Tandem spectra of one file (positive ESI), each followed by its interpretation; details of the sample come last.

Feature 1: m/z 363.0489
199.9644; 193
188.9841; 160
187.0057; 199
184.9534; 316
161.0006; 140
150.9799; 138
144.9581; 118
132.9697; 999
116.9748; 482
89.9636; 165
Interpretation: Likely inorganic or metal-containing ion. (p = 0.65). CE 50.

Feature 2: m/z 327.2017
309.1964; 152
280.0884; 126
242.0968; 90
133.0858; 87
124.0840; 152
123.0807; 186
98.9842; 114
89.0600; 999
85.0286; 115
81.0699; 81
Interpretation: [M+H]+ of C14H30O8, probably heptaethylene glycol, OCCOCCOCCOCCOCCOCCOCCO. (p = 0.88). CE 40.
Peak formulas, by exact mass: 81.0699 = C6H9+; 85.0286 = C4H5O2+; 89.0600 = C4H9O2+ (piece *CCOCCO); 123.0807 = C8H11O+; 133.0858 = C6H13O3+ (piece *CCOCCOCCO)
Candidates for C14H30O8 [M+H]+, with the chance of each: heptaethylene glycol, OCCOCCOCCOCCOCCOCCOCCO, p=0.88; none of these, p=0.12

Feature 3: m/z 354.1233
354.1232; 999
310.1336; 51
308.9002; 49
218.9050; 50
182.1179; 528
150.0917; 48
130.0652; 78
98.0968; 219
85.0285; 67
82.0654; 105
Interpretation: By mass alone: 150.0917 C9H12NO+, 130.0652 C9H8N+, 98.0968 C6H12N+, 85.0285 C4H5O2+, 82.0654 C5H8N+. CE 40.

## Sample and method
Organism listed for the study: Homo sapiens
Project: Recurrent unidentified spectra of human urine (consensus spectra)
